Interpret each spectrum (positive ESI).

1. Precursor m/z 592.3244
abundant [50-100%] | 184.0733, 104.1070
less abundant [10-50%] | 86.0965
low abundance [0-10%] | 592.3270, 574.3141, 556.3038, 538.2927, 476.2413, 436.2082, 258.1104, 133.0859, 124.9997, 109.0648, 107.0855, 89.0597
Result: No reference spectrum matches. Candidate ion formulas, none certain: C28H51NO10P+ (score 0.70, explains 100%); C33H47NNaO7+ (score 0.24, explains 100%). If right, neutral C28H50NO10P, [M+H]+. Under C28H51NO10P+: assigned ions: 574.3141 C28H49NO9P+, 556.3038 C28H47NO8P+, 476.2413 C22H39NO8P+, 184.0733 C5H15NO4P+, 124.9997 C2H6O4P+, 104.1070 C5H14NO+, 89.0597 C4H9O2+, 86.0965 C5H12N+. Retention 6.0 min.

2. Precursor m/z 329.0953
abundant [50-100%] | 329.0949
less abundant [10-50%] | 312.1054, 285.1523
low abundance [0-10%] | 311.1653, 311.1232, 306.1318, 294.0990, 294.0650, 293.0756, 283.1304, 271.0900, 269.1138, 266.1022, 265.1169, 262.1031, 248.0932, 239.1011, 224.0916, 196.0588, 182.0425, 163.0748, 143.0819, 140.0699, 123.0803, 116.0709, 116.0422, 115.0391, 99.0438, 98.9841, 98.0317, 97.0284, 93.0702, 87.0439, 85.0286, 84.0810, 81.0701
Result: The ion is C11H18N2NaO8+. This ion alone may not settle the call. Retention 1.0 min.

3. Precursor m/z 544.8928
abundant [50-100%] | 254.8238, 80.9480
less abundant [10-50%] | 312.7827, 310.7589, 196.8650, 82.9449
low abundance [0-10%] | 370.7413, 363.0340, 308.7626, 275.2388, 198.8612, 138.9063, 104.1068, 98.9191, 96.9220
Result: Likely inorganic or metal-containing ion. Retention 0.6 min.

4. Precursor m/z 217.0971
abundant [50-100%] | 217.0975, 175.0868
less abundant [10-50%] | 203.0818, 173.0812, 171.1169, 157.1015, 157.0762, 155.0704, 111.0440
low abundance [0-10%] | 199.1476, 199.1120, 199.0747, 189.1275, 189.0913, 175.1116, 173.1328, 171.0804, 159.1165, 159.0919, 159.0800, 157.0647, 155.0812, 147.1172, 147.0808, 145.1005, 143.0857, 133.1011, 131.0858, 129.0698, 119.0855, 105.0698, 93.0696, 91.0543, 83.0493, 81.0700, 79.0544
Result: Ion C12H13N2O2+, likely [M+H]+ of C12H12N2O2; structure open. Retention 7.4 min.
Peak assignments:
83.0493: C5H7O+
105.0698: C8H9+
111.0440: C6H7O2+
119.0855: C9H11+
129.0698: C10H9+
131.0858: C10H11+
133.1011: C10H13+
143.0857: C11H11+
147.0808: C10H11O+
157.0647: C11H9O+
157.0762: C10H9N2+
159.0919: C10H11N2+
175.0868: C10H11N2O+
203.0818: C11H11N2O2+
217.0975: C12H13N2O2+ precursor

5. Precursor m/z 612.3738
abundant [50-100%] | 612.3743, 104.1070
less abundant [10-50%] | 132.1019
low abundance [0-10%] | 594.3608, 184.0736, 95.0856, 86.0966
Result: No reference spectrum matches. Candidate ion formulas, none certain: C32H54NO10+ (score 0.84, explains 85%). Under C32H54NO10+: fragments: 132.1019 C6H14NO2+, 104.1070 C5H14NO+, 86.0966 C5H12N+. Retention 6.7 min.

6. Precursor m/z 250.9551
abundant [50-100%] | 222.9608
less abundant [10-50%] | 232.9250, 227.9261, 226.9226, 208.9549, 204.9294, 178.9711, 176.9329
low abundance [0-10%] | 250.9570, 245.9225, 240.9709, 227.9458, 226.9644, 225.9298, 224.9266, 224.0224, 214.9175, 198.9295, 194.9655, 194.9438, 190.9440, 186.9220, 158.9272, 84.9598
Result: Likely inorganic or metal-containing ion. Retention 0.6 min.

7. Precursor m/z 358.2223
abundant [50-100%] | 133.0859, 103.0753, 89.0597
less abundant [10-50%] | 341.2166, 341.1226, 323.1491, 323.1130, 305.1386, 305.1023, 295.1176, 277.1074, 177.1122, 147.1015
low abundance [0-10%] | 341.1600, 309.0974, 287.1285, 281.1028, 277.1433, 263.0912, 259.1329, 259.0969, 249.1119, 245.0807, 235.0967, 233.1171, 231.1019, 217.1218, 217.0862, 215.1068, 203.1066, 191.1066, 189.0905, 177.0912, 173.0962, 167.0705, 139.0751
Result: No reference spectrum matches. Candidate ion formulas, none certain: C18H32NO6+ (score 0.27, explains 46%). Small ions: 167.0705 C9H11O3+, 147.1015 C7H15O3+, 133.0859 C6H13O3+, 103.0753 C5H11O2+, 89.0597 C4H9O2+. Possible markers: 133.0859 (polyethylene glycol unit), 89.0597 (polyethylene glycol unit). Retention 3.9 min.

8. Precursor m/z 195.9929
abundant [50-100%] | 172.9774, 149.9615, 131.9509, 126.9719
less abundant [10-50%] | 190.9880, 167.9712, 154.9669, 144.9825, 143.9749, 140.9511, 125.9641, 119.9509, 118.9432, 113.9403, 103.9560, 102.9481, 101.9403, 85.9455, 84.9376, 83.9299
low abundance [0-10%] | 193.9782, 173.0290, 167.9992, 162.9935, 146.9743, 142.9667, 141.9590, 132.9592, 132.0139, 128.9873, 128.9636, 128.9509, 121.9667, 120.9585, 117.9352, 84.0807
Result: Likely inorganic or metal-containing ion. Retention 0.6 min.

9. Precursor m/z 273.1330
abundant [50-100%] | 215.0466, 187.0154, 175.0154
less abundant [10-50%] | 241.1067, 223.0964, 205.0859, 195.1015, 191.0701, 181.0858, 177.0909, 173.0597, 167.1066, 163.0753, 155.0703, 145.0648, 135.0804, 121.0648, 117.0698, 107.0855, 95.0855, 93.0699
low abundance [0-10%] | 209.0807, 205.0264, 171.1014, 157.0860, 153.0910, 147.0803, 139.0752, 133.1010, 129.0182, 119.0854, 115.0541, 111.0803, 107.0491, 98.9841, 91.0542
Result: Ion formula probably C13H21O6+. Retention 7.0 min.
Peak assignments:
91.0542: C7H7+
93.0699: C7H9+
95.0855: C7H11+
107.0491: C7H7O+
107.0855: C8H11+
111.0803: C7H11O+
115.0541: C9H7+
117.0698: C9H9+
119.0854: C9H11+
121.0648: C8H9O+
129.0182: C5H5O4+
133.1010: C10H13+
135.0804: C9H11O+
139.0752: C8H11O2+
145.0648: C10H9O+
147.0803: C10H11O+
153.0910: C9H13O2+
155.0703: C8H11O3+
157.0860: C8H13O3+
163.0753: C10H11O2+
167.1066: C10H15O2+
171.1014: C9H15O3+
173.0597: C11H9O2+
177.0909: C11H13O2+
181.0858: C10H13O3+
191.0701: C11H11O3+
195.1015: C11H15O3+
205.0859: C12H13O3+
209.0807: C11H13O4+
223.0964: C12H15O4+
241.1067: C12H17O5+

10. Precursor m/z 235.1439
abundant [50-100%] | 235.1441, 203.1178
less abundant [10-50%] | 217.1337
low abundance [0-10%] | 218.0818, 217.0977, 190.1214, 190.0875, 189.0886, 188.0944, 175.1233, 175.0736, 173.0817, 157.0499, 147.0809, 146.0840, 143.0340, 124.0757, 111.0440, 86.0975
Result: Ion C13H19N2O2+, likely [M+H]+ of C13H18N2O2; structure open. Retention 3.4 min.
Peak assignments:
175.1233: C11H15N2+
203.1178: C12H15N2O+
217.1337: C13H17N2O+
235.1441: C13H19N2O2+ precursor

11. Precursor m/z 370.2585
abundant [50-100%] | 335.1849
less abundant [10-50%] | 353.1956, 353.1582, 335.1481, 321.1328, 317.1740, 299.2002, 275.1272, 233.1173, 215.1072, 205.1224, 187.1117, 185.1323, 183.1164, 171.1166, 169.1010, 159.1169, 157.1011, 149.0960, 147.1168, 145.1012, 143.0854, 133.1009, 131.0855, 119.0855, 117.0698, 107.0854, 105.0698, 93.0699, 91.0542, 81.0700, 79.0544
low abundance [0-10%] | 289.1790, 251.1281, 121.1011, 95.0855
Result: Ion C20H36NO5+, likely [M+NH4]+ of C20H32O5; structure open. Retention 7.3 min.
Peak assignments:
79.0544: C6H7+
81.0700: C6H9+
91.0542: C7H7+
93.0699: C7H9+
95.0855: C7H11+
105.0698: C8H9+
107.0854: C8H11+
117.0698: C9H9+
119.0855: C9H11+
121.1011: C9H13+
131.0855: C10H11+
133.1009: C10H13+
143.0854: C11H11+
145.1012: C11H13+
147.1168: C11H15+
149.0960: C10H13O+
157.1011: C12H13+
159.1169: C12H15+
169.1010: C13H13+
171.1166: C13H15+
183.1164: C14H15+
185.1323: C14H17+
187.1117: C13H15O+
289.1790: C18H25O3+
299.2002: C20H27O2+
Possible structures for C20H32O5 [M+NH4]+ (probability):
PGF3alpha (LMFA03010138), CCC=CCC(O)C=CC1C(O)CC(O)C1CC=CCCCC(=O)O: 0.11
other: 0.89

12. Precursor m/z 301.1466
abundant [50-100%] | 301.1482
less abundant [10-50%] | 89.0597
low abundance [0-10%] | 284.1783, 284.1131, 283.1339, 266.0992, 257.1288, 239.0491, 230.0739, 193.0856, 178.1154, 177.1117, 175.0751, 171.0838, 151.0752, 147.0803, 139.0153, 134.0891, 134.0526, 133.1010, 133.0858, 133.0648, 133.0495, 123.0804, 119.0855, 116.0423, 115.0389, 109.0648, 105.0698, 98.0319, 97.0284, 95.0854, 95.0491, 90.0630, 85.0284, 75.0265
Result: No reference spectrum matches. Formula: undetermined. Small ions: 151.0752 C9H11O2+, 133.1010 C10H13+, 133.0858 C6H13O3+, 133.0495 C5H9O4+, 123.0804 C8H11O+, 119.0855 C9H11+, 115.0389 C5H7O3+, 109.0648 C7H9O+, 105.0698 C8H9+, 97.0284 C5H5O2+, 95.0854 C7H11+, 95.0491 C6H7O+, 89.0597 C4H9O2+, 85.0284 C4H5O2+. Possible markers: 133.0858 (polyethylene glycol unit), 89.0597 (polyethylene glycol unit). Retention 0.8 min.

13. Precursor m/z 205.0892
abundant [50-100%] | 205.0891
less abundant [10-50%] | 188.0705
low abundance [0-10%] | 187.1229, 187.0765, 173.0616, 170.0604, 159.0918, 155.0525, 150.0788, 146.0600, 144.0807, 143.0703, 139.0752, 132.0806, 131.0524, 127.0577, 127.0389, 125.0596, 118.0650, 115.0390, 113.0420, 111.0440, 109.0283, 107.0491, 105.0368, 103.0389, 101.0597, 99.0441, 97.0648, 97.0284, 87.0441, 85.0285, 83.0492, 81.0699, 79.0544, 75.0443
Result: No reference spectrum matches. Formula: undetermined. Small ions: 143.0703 C7H11O3+, 115.0390 C5H7O3+, 103.0389 C4H7O3+, 101.0597 C5H9O2+, 99.0441 C5H7O2+, 97.0648 C6H9O+, 87.0441 C4H7O2+, 85.0285 C4H5O2+, 83.0492 C5H7O+, 81.0699 C6H9+, 75.0443 C3H7O2+. Retention 0.7 min.

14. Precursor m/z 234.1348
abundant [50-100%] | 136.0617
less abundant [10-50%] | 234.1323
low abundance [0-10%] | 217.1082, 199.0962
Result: Ion C11H16N5O+, likely [M+H]+ of C11H15N5O; structure open. Likely class: Imidazopyrimidines. Retention 2.7 min.
Peak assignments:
136.0617: C5H6N5+
234.1323: C11H16N5O+ precursor
Possible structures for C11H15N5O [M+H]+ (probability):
[(1R,3S)-3-(6-aminopurin-9-yl)cyclopentyl]methanol, Nc1ncnc2c1ncn2C1CCC(CO)C1: 0.18
other: 0.82

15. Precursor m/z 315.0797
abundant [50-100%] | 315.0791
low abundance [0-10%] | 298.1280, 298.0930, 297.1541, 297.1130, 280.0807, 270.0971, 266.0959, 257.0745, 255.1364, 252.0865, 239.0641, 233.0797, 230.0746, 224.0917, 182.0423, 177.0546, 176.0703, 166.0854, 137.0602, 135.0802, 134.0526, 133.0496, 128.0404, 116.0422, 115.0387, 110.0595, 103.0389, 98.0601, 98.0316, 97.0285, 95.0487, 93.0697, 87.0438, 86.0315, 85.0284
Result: [M+Na]+ of C10H16N2O8; best candidate, uncertain: EDTA, O=C(O)CN(CCN(CC(=O)O)CC(=O)O)CC(=O)O. Likely class: Carboxylic acids and derivatives. Retention 0.8 min.
Peak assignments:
85.0284: C4H5O2+
87.0438: C4H7O2+
93.0697: C7H9+
95.0487: C6H7O+
97.0285: C5H5O2+
98.0601: C5H8NO+
103.0389: C4H7O3+
110.0595: C6H8NO+
115.0387: C5H7O3+
133.0496: C5H9O4+
135.0802: C9H11O+
137.0602: C8H9O2+
166.0854: C9H12NO2+
182.0423: C6H9NNaO4+
239.0641: C8H12N2NaO5+
257.0745: C8H14N2NaO6+
315.0791: C10H16N2NaO8+ precursor
Possible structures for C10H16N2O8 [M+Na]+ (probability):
EDTA, O=C(O)CN(CCN(CC(=O)O)CC(=O)O)CC(=O)O: 0.62
other: 0.38

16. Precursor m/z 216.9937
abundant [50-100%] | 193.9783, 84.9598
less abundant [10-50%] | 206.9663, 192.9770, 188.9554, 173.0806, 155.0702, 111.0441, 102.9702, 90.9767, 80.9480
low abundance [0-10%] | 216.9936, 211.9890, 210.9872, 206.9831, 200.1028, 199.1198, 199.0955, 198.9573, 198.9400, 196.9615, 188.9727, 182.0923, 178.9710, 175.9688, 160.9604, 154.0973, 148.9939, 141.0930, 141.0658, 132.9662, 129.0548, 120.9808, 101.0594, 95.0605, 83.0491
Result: Likely inorganic or metal-containing ion. Retention 0.6 min.

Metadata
Source given for the study: Ocean Environmental Samples
Acquired on: Q Exactive
Method: Q Exactive LC-MS
Project: 220420 PlumesBlooms EnvMetabOrbi
Keywords: Ocean
